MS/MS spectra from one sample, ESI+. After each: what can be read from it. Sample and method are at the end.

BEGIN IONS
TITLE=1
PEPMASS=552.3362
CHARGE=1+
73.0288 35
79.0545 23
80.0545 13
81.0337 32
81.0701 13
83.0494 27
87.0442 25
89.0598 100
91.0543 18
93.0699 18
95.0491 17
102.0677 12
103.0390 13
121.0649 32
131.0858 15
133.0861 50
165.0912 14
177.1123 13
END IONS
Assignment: [M+NH4]+ of C26H46O11; best candidate, uncertain: OCCOCCOCCOCCOCCOCCOCCOCCOCCOCCOc1ccccc1. This scan alone may not settle the call. Estimated probability 0.55. Eluted at 252 s.
Candidates for C26H46O11 [M+NH4]+, with the chance of each: 0.55 OCCOCCOCCOCCOCCOCCOCCOCCOCCOCCOc1ccccc1; 0.45 other

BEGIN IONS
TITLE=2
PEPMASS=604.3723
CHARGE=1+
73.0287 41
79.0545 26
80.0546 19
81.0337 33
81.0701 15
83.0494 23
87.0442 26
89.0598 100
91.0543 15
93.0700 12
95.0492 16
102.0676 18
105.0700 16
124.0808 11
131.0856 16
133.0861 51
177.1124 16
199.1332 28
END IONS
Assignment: Fragments with one fitting formula: 89.0598 C4H9O2+, 81.0337 C5H5O+, 73.0287 C3H5O2+. Eluted at 255 s.

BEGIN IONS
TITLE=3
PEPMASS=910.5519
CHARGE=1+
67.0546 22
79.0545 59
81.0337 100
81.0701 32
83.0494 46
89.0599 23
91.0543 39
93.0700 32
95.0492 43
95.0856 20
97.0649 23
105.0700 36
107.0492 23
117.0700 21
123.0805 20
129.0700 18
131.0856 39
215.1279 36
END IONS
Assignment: Fragments with one fitting formula: 83.0494 C5H7O+, 81.0337 C5H5O+, 79.0545 C6H7+. Eluted at 258 s.

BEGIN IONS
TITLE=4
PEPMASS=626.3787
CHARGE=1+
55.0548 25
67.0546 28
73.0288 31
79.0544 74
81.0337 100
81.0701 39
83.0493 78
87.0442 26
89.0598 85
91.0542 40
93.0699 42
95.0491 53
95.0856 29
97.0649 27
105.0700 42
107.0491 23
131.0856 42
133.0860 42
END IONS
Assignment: Tentative formulas, best first: C35H52N3O7+, score 0.32. Fragments with one fitting formula: 89.0598 C4H9O2+, 83.0493 C5H7O+, 81.0337 C5H5O+. Eluted at 259 s.

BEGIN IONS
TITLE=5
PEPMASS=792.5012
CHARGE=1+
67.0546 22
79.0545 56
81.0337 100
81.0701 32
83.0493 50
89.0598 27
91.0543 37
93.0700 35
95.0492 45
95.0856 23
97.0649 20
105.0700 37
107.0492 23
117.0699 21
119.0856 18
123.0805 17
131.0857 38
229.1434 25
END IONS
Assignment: Fragments with one fitting formula: 83.0493 C5H7O+, 81.0337 C5H5O+, 79.0545 C6H7+. Eluted at 267 s.

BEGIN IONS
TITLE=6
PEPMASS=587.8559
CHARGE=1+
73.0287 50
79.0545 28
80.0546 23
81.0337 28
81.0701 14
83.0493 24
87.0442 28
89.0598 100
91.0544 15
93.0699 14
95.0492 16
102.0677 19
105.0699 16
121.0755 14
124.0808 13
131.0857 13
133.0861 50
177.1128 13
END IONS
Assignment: Fragments with one fitting formula: 89.0598 C4H9O2+, 81.0337 C5H5O+, 73.0287 C3H5O2+. Eluted at 270 s.

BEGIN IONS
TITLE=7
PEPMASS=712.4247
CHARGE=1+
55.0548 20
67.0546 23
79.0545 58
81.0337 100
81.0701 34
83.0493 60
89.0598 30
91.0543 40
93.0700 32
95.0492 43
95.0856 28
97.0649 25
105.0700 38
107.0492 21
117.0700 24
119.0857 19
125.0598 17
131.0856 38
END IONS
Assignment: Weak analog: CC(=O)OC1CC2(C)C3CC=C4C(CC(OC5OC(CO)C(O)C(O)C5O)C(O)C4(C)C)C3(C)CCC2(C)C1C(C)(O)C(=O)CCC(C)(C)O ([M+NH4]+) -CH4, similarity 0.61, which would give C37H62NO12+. Tentative formulas, best first: C37H62NO12+, score 0.50. Fragments with one fitting formula: 83.0493 C5H7O+, 81.0337 C5H5O+, 79.0545 C6H7+. Eluted at 272 s.

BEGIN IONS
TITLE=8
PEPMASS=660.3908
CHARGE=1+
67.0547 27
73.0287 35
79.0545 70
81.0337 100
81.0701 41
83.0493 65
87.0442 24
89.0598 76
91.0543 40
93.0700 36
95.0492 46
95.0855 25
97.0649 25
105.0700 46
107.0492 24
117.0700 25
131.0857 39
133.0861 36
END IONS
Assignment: Fragments with one fitting formula: 89.0598 C4H9O2+, 81.0337 C5H5O+, 79.0545 C6H7+. Eluted at 275 s.

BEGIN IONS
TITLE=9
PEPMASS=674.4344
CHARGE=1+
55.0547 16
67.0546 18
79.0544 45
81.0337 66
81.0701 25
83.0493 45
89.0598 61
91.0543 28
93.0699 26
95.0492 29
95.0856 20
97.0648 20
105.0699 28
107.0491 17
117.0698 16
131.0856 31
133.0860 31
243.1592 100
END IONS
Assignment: Tentative formulas, best first: C35H61N3NaO8+, score 0.18; C33H66NNaO9P+, score 0.09. Fragments with one fitting formula: 89.0598 C4H9O2+, 81.0337 C5H5O+, 79.0544 C6H7+. Eluted at 277 s.

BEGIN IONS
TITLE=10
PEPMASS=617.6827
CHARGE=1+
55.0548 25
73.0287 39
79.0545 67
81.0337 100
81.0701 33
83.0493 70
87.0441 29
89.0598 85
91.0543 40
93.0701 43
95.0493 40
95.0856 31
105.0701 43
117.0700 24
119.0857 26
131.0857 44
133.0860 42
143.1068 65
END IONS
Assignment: Fragments with one fitting formula: 89.0598 C4H9O2+, 83.0493 C5H7O+, 81.0337 C5H5O+. Eluted at 278 s.

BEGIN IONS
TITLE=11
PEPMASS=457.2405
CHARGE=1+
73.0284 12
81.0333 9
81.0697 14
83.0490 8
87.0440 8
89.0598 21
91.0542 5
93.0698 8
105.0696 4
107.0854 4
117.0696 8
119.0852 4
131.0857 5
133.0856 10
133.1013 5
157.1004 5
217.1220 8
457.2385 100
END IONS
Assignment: Tentative formulas, best first: C21H38NaO9+, score 0.35. Fragments with one fitting formula: 89.0598 C4H9O2+, 81.0697 C6H9+, 73.0284 C3H5O2+. Eluted at 280 s.

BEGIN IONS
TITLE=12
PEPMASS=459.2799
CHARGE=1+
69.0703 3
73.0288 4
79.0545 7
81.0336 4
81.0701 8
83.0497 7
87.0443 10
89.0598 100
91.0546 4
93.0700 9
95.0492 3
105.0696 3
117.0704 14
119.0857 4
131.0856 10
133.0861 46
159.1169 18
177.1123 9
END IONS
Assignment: Likely decaethylene glycol, OCCOCCOCCOCCOCCOCCOCCOCCOCCOCCO or a close isomer (C20H42O11, [M+H]+). Likely class: Organooxygen compounds. Estimated probability 0.83. Eluted at 284 s.
Candidates for C20H42O11 [M+H]+, with the chance of each: 0.43 decaethylene glycol, OCCOCCOCCOCCOCCOCCOCCOCCOCCOCCO; 0.57 other

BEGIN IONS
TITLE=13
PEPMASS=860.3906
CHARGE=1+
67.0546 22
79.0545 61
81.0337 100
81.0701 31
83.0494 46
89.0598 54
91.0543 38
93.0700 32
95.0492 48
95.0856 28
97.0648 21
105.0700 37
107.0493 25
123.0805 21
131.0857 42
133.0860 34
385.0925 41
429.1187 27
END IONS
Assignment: Fragments with one fitting formula: 89.0598 C4H9O2+, 81.0337 C5H5O+, 79.0545 C6H7+. Eluted at 284 s.

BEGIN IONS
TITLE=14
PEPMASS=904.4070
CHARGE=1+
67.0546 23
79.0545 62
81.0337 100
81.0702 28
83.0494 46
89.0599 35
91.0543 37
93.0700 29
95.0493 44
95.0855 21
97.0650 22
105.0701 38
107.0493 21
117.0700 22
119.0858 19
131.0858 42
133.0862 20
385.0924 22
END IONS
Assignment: Fragments with one fitting formula: 83.0494 C5H7O+, 81.0337 C5H5O+, 79.0545 C6H7+. Eluted at 286 s.

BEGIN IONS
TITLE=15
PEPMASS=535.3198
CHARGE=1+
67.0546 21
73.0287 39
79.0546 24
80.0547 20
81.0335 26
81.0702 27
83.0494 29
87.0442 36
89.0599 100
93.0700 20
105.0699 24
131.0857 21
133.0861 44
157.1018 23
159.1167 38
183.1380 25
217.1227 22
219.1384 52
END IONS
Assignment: Fragments with one fitting formula: 159.1167 C12H15+, 89.0599 C4H9O2+, 73.0287 C3H5O2+. Eluted at 288 s.

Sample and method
Organism or sample type: Homo sapiens
Instrument: Q Exactive
Method: C18 RP-UHPLC Q Exactive positive
Extract: 90% ethanol
Swab type: S1
Material: feces
Data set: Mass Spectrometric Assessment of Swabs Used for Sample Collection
